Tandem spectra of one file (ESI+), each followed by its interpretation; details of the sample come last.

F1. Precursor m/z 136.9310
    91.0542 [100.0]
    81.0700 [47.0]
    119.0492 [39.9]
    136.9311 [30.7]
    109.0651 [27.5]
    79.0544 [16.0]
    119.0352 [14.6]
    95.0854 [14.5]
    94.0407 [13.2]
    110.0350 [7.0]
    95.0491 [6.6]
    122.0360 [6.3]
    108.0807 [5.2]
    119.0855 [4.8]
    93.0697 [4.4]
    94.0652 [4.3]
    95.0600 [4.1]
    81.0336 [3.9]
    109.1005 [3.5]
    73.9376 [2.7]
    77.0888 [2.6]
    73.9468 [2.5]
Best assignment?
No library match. No confident formula. RT = 7.1 min

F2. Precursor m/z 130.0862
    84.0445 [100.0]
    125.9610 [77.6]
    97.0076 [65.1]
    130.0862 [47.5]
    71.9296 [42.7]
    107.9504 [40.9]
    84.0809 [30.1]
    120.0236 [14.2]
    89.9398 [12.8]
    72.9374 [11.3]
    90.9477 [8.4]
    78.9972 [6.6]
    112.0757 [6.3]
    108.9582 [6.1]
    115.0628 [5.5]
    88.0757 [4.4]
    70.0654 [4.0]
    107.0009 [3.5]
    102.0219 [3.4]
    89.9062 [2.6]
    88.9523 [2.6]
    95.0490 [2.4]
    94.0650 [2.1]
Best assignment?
Likely formula C6H11NO2 ([M+H]+, ion C6H12NO2+). Some main peaks are unassigned, so the spectrum may be mixed. RT = 7.1 min

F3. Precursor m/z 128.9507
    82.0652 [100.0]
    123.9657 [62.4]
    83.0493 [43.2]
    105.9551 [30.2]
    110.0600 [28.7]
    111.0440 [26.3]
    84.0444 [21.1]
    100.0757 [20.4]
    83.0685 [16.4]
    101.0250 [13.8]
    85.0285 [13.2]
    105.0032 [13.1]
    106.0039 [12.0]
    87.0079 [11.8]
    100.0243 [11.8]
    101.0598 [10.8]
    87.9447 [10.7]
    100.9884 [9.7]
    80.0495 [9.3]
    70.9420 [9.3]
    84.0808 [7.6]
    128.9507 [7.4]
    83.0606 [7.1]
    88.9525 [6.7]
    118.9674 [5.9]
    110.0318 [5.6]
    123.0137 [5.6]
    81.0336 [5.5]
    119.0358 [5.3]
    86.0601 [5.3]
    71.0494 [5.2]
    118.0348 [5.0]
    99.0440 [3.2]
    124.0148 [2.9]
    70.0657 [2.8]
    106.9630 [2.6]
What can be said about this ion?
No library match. No confident formula. RT = 7.1 min

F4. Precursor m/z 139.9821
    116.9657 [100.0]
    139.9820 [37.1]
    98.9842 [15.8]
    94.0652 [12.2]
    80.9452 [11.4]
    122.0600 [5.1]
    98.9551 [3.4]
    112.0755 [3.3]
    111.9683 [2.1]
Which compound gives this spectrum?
Reads as inorganic or metal-containing ion. A better scan would help confirm this. Confidence 0.78. RT = 7.1 min

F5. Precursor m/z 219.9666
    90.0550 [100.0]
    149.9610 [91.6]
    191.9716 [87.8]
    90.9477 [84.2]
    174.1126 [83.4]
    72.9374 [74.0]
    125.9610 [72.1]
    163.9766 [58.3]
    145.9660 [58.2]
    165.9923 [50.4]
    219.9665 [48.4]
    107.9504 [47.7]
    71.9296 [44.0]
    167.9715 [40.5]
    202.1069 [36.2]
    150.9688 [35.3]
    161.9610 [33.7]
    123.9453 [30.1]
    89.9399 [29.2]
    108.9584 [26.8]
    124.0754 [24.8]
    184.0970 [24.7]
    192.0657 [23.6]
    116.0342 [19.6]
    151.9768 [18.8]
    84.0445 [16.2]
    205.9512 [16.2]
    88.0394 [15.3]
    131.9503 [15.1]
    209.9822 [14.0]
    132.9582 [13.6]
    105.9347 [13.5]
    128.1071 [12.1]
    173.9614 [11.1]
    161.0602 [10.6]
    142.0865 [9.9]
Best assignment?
Reads as inorganic or metal-containing ion. Confidence 0.80. RT = 7.1 min

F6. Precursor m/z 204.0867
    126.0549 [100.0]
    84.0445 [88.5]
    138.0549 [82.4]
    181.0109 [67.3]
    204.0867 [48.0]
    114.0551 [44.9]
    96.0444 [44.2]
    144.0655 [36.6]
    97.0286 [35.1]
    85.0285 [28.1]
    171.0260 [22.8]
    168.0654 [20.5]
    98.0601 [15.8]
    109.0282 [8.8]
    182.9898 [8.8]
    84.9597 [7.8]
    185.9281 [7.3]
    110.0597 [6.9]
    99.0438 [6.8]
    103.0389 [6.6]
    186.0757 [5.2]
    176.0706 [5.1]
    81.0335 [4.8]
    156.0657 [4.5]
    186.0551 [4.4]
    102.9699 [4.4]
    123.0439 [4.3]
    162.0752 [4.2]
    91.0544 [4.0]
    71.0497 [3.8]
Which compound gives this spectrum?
Likely N-acetylglucosamine, CC(=O)NC1C(O)OC(CO)C(O)C1O or a close isomer (C8H15NO6, [M+H-H2O]+). Confidence 0.76. RT = 7.2 min.
Peak assignments: m/z 81.0335 C5H5O+; m/z 84.0445 C4H6NO+; m/z 85.0285 C4H5O2+; m/z 96.0444 C5H6NO+; m/z 97.0286 C5H5O2+; m/z 98.0601 C5H8NO+; m/z 99.0438 C5H7O2+; m/z 103.0389 C4H7O3+; m/z 109.0282 C6H5O2+; m/z 110.0597 C6H8NO+; m/z 114.0551 C5H8NO2+; m/z 123.0439 C7H7O2+; m/z 126.0549 C6H8NO2+; m/z 138.0549 C7H8NO2+; m/z 144.0655 C6H10NO3+; m/z 156.0657 C7H10NO3+; m/z 162.0752 C6H12NO4+; m/z 168.0654 C8H10NO3+; m/z 186.0757 C8H12NO4+; m/z 204.0867 C8H14NO5+ (precursor)
Candidates, with the chance of each: N-acetylglucosamine, CC(=O)NC1C(O)OC(CO)C(O)C1O as [M+H-H2O]+ 0.38; N-Acetyl-D-Mannosamine, CC(=O)NC(C=O)C(O)C(O)C(O)CO as [M+H-H2O]+ 0.08; CC1=NC2C(O1)OC(CO)C(O)C2O as [M+H]+ 0.05; CC(=O)NC1C(O)C(O)OC(CO)C1O as [M+H-H2O]+ 0.03; not listed 0.46

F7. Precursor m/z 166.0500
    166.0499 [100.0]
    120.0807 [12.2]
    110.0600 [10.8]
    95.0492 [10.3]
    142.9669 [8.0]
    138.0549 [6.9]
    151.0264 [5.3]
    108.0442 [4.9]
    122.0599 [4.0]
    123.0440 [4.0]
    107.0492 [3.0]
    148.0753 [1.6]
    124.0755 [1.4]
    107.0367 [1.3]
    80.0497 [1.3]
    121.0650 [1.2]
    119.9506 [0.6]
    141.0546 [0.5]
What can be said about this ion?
Likely formula C8H7NO3 ([M+H]+, ion C8H8NO3+). Confidence 0.88. RT = 7.2 min.
Peak assignments: m/z 80.0497 C5H6N+; m/z 95.0492 C6H7O+; m/z 107.0367 C6H5NO+•; m/z 107.0492 C7H7O+; m/z 108.0442 C6H6NO+; m/z 110.0600 C6H8NO+; m/z 122.0599 C7H8NO+; m/z 123.0440 C7H7O2+; m/z 138.0549 C7H8NO2+; m/z 151.0264 C7H5NO3+•; m/z 166.0499 C8H8NO3+ (precursor)
Candidates for C8H7NO3 [M+H]+, with the chance of each: Coixol, COc1ccc2nc(O)oc2c1 0.46; 5-methoxy-3H-1,3-benzoxazol-2-one, COc1ccc2oc(=O)[nH]c2c1 0.11; not listed 0.43

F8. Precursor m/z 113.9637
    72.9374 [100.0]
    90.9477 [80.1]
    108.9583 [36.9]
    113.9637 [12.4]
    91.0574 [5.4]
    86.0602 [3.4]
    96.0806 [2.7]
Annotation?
Likely iron adduct ion: FeC2H4NO+. Confidence 0.97. RT = 7.2 min

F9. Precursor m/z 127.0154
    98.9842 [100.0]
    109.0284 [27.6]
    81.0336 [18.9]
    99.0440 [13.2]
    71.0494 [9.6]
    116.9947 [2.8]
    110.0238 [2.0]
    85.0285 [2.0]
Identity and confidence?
[M+H]+ of C2H7O4P, probably Ethyl dihydrogen phosphate, CCOP(=O)(O)O. Confidence 0.79. RT = 7.3 min.
Peak assignments: m/z 98.9842 H4O4P+
Candidates for C2H7O4P [M+H]+, with the chance of each: Ethyl dihydrogen phosphate, CCOP(=O)(O)O 0.79; not listed 0.21

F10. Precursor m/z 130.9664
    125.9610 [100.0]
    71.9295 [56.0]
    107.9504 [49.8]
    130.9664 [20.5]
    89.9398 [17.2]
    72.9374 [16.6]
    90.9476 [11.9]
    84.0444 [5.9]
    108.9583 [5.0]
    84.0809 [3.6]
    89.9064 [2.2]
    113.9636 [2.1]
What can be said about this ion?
Reads as inorganic or metal-containing ion. Confidence 0.80. RT = 7.3 min

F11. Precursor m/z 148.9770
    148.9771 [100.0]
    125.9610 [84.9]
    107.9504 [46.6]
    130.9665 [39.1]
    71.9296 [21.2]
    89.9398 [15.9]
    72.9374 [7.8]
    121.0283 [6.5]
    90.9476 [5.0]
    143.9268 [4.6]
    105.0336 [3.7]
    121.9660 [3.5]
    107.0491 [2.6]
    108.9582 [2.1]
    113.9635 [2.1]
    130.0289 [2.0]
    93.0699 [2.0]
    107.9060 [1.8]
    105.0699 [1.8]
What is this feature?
Likely iron adduct ion: FeC2H7NO3+. Confidence 0.97. RT = 7.3 min

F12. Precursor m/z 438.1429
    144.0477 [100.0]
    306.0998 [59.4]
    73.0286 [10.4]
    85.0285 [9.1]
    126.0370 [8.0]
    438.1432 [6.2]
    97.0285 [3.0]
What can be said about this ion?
Tentative composition C15H29NNaO10S+. This ion alone may not settle the call. Confidence 0.51. RT = 7.3 min.
Peak assignments: m/z 73.0286 C3H5O2+; m/z 85.0285 C4H5O2+; m/z 126.0370 C6H8NS+; m/z 144.0477 C6H10NOS+; m/z 438.1432 C15H29NNaO10S+ (precursor)

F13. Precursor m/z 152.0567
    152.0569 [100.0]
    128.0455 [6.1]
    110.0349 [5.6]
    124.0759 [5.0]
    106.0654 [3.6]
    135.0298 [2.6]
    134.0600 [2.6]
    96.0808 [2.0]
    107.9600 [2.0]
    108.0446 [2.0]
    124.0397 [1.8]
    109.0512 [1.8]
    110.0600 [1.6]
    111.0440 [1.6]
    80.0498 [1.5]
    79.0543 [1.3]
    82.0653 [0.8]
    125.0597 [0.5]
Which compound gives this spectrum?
The ion is C5H6N5O+. RT = 7.3 min

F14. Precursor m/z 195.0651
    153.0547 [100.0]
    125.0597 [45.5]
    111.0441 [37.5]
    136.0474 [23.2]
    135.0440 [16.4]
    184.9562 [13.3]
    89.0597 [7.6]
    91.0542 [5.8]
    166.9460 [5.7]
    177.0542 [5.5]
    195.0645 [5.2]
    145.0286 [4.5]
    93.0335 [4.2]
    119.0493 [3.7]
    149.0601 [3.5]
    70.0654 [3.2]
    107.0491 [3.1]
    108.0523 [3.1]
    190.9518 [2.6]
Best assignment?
[M+H]+ of C10H10O4; a weak lead is Vanillin acetate, COc1cc(C=O)ccc1OC(C)=O or something close to it. Confidence 0.53. RT = 7.3 min.
Peak assignments: m/z 91.0542 C7H7+; m/z 93.0335 C6H5O+; m/z 111.0441 C6H7O2+; m/z 125.0597 C7H9O2+; m/z 135.0440 C8H7O2+; m/z 145.0286 C9H5O2+; m/z 153.0547 C8H9O3+; m/z 177.0542 C10H9O3+; m/z 195.0645 C10H11O4+ (precursor)
Candidates for C10H10O4 [M+H]+, with the chance of each: Vanillin acetate, COc1cc(C=O)ccc1OC(C)=O 0.37; (5-formyl-2-methoxyphenyl) acetate, COc1ccc(C=O)cc1OC(C)=O 0.07; not listed 0.56

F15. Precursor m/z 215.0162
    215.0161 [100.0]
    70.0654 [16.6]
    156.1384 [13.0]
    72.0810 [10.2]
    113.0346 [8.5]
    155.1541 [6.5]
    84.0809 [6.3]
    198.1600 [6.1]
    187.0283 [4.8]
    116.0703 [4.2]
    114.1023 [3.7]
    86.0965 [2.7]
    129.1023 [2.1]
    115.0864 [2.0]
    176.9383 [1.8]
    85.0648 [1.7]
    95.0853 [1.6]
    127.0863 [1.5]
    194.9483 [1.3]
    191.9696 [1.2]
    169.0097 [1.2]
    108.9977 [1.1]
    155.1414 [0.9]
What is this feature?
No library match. No confident formula. RT = 7.3 min

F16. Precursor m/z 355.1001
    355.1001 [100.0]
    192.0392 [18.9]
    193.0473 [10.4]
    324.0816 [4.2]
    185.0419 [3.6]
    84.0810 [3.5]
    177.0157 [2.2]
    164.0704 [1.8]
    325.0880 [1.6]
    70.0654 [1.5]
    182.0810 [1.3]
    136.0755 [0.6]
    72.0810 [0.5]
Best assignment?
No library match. No confident formula. Mass differences fit C6H10O5 to 193.0473. Small ions: 84.0810 C5H10N+, 70.0654 C4H8N+. RT = 7.4 min

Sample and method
Sample origin: Solanum lycopersicum
MS platform: Q Exactive
Study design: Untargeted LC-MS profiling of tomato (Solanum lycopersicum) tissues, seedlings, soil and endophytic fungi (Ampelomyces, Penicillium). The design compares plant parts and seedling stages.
Run details: time: 2 days post planting; method: Scherzo column, positive ESI, Q Exactive; extract: methanol-water (1:1); material: Seedling
Data set: Tomato Endophyte Positive Mode
